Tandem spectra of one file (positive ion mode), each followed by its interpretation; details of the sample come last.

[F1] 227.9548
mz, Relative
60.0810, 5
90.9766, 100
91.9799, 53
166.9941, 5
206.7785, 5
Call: Likely inorganic or metal-containing ion. A better scan would help confirm this. (p = 0.78). Retention time: 11.9 min.

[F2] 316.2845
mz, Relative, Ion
70.0653, 4, C4H8N+
87.0441, 76, C4H7O2+
88.0756, 6, C4H10NO+
102.0912, 7, C5H12NO+
230.2468, 7, 
256.2632, 51, C16H34NO+ (C2H4O2 lost)
294.8283, 3, 
303.7019, 3, 
316.2845, 100, precursor
Call: C18H38NO3+; most likely C18H37NO3 as [M+H]+. No structure assigned. (p = 0.81). Retention time: 11.9 min.
Chance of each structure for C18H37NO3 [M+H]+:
  2-[dodecyl(2-hydroxyethyl)amino]ethyl acetate, CCCCCCCCCCCCN(CCO)CCOC(C)=O: 0.57
  none of these: 0.43

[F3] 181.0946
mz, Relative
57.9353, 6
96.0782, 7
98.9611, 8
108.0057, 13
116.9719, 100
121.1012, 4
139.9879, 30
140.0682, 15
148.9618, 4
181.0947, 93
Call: Ion formula probably C7H14N2NaO2+. Much of the strong signal is not assigned to this ion. Retention time: 11.9 min.

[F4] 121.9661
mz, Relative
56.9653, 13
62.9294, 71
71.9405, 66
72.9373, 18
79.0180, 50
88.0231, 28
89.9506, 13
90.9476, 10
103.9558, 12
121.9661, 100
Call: Likely inorganic or metal-containing ion. (p = 0.80). Retention time: 11.9 min.

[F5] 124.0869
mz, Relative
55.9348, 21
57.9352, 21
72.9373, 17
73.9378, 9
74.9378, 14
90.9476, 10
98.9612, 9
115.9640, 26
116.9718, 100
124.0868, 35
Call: Likely inorganic or metal-containing ion. (p = 0.80). Retention time: 12.0 min.

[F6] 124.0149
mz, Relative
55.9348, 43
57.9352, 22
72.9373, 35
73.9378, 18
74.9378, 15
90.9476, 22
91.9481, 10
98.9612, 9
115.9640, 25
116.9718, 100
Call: Likely inorganic or metal-containing ion. (p = 0.80). Retention time: 12.0 min.

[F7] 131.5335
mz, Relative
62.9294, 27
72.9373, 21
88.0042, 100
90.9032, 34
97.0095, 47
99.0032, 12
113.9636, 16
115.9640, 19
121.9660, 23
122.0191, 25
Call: Likely inorganic or metal-containing ion. A better scan would help confirm this. (p = 0.78). Retention time: 12.0 min.

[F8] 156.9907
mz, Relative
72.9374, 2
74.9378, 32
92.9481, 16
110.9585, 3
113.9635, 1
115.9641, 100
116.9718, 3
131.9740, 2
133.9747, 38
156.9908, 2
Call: Likely inorganic or metal-containing ion. (p = 0.80). Retention time: 12.0 min.

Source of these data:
Source given for the study: environmental samples
MS platform: Q Exactive
Preparation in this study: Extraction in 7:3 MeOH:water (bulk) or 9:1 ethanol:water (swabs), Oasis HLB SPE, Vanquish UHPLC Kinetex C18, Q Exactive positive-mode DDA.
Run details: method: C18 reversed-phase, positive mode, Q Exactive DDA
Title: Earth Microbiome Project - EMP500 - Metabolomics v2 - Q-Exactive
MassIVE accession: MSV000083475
